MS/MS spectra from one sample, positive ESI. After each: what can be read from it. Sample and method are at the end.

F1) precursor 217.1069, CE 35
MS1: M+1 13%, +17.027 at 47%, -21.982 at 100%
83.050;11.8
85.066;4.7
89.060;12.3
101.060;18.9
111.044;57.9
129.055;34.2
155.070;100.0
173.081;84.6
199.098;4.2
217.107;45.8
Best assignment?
[M+H]+ of C10H16O5; best candidate, uncertain: Lactone G (AA-DEG), O=C1CCCCC(=O)OCCOCCO1. Eluted at 13.7 min.
Possible structures for C10H16O5 [M+H]+ (probability): Lactone G (AA-DEG), O=C1CCCCC(=O)OCCOCCO1: 0.62 | not listed: 0.38
Assigned peaks: m/z 83.050 C5H7O+ | m/z 85.066 C5H9O+ | m/z 89.060 C4H9O2+ | m/z 101.060 C5H9O2+ | m/z 111.044 C6H7O2+ | m/z 129.055 C6H9O3+ loss of C4H8O2 | m/z 155.070 C8H11O3+ loss of C2H6O2 | m/z 173.081 C8H13O4+ loss of C2H4O | m/z 199.098 C10H15O4+ loss of H2O | m/z 217.107 C10H17O5+ precursor

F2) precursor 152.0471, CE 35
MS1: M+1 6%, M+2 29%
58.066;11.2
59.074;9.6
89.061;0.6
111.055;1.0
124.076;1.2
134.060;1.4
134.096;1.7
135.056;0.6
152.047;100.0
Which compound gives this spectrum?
[M+K]+ of C6H11NO; best candidate, uncertain: Caprolactam, OC1=NCCCCC1. This ion alone may not settle the call. Eluted at 13.8 min.
Assigned peaks: m/z 58.066 C3H8N+ loss of C3H3KO | m/z 152.047 C6H11KNO+ precursor

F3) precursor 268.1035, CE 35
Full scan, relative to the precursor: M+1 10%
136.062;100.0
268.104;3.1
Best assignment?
Likely formula C10H13N5O4 ([M+H]+, ion C10H14N5O4+). Eluted at 13.8 min.
Possible structures for C10H13N5O4 [M+H]+ (probability): Adenosine, Nc1ncnc2c1ncn2C1OC(CO)C(O)C1O: 0.15 | 2-(hydroxymethyl)-5-(2-imino-1H-purin-9-yl)oxolane-3,4-diol, N=c1nc2c(c[nH]1)ncn2C1OC(CO)C(O)C1O: 0.04 | Nc1nncc2c1ncn2C1OC(CO)C(O)C1O: 0.03 | not listed: 0.78
Assigned peaks: m/z 136.062 C5H6N5+ | m/z 268.104 C10H14N5O4+ precursor

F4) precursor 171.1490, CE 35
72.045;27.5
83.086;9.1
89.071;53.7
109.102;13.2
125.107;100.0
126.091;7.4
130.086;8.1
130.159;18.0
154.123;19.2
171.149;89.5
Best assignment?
Likely formula C9H18N2O ([M+H]+, ion C9H19N2O+). The spectrum may be mixed. Eluted at 13.8 min.
Assigned peaks: m/z 72.045 C3H6NO+ loss of C6H13N | m/z 83.086 C6H11+ loss of C3H8N2O | m/z 89.071 C3H9N2O+ loss of C6H10 | m/z 109.102 C8H13+ loss of CH6N2O | m/z 125.107 C7H13N2+ loss of C2H6O | m/z 126.091 C7H12NO+ loss of C2H7N | m/z 154.123 C9H16NO+ loss of NH3 | m/z 171.149 C9H19N2O+ precursor

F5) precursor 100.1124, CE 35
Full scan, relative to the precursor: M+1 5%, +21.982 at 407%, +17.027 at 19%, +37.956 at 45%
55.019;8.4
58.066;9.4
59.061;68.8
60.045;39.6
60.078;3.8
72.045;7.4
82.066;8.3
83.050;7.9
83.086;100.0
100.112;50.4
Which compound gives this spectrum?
The ion is C6H14N+. Eluted at 13.8 min.

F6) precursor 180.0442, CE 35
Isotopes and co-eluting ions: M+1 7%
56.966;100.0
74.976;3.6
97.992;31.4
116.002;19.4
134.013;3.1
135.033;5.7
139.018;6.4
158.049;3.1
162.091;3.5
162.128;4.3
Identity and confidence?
Likely calcium adduct ion: CaC6H10N3O+. Eluted at 13.8 min.

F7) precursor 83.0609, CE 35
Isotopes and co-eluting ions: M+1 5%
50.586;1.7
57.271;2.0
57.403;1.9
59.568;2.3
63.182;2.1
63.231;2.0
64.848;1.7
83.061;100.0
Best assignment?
Best ion formula, uncertain: C4H7N2+. This ion alone may not settle the call. Eluted at 13.9 min.

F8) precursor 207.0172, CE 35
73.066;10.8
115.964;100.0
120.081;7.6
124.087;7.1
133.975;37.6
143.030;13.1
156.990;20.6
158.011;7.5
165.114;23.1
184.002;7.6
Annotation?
Likely inorganic or metal-containing ion. A better scan would help confirm this. Eluted at 13.9 min.

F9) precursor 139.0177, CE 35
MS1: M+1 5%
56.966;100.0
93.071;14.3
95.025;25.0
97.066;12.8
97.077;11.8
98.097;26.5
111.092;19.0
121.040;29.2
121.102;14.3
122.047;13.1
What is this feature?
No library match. Formula: undetermined. Eluted at 14.0 min.

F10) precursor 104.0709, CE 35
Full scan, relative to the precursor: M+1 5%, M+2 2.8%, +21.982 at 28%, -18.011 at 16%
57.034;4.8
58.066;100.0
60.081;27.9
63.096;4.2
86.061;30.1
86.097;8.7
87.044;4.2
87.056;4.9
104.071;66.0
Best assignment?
[M+H]+ of C4H9NO2; a weak lead is 3-aminoisobutanoic acid, CC(CN)C(=O)O or something close to it. Eluted at 14.0 min.
Possible structures for C4H9NO2 [M+H]+ (probability): 3-aminoisobutanoic acid, CC(CN)C(=O)O: 0.34 | not listed: 0.66
Assigned peaks: m/z 57.034 C3H5O+ loss of CH5NO | m/z 58.066 C3H8N+ loss of CH2O2 | m/z 60.081 C3H10N+ loss of CO2 | m/z 86.061 C4H8NO+ loss of H2O | m/z 87.044 C4H7O2+ loss of NH3 | m/z 104.071 C4H10NO2+ precursor

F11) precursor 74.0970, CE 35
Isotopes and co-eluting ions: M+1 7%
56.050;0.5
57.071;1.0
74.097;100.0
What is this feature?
Best ion formula, uncertain: C4H12N+. Class: Organonitrogen compounds. Eluted at 14.1 min.
Assigned peaks: m/z 57.071 C4H9+ loss of NH3 | m/z 74.097 C4H12N+ precursor

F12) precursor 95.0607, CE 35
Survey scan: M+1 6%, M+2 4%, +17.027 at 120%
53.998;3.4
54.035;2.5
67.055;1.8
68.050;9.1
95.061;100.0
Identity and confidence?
Likely formula C5H6N2 ([M+H]+, ion C5H7N2+). Eluted at 14.2 min.
Possible structures for C5H6N2 [M+H]+ (probability): Glutaronitrile, N#CCCCC#N: 0.15 | 2-methylpyrazine, Cc1cnccn1: 0.07 | not listed: 0.78
Assigned peaks: m/z 54.035 C3H4N+ loss of C2H3N | m/z 68.050 C4H6N+ loss of HCN | m/z 95.061 C5H7N2+ precursor

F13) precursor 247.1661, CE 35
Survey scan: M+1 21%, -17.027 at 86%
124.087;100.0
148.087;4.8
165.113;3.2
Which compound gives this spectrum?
Best ion formula, uncertain: C12H19N6+. Eluted at 14.2 min.
Assigned peaks: m/z 124.087 C6H10N3+ | m/z 148.087 C8H10N3+ loss of C4H9N3

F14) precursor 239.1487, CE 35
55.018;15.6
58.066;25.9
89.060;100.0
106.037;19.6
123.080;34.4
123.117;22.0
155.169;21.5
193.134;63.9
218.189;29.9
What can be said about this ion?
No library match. Formula: undetermined. Fragments with one fitting formula: 89.060 C4H9O2+, 58.066 C3H8N+, 55.018 C3H3O+. Commonly read as 89.060 (polyethylene glycol unit), though other structures fit. The spectrum may be mixed. Eluted at 14.2 min.

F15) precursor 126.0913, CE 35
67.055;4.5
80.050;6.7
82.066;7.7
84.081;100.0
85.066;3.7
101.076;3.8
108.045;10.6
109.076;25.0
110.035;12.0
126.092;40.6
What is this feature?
Best ion formula, uncertain: C7H12NO+. The spectrum may be mixed. Eluted at 14.3 min.
Assigned peaks: m/z 67.055 C5H7+ loss of C2H5NO | m/z 80.050 C5H6N+ loss of C2H6O | m/z 82.066 C5H8N+ loss of C2H4O | m/z 84.081 C5H10N+ loss of C2H2O | m/z 126.092 C7H12NO+ precursor
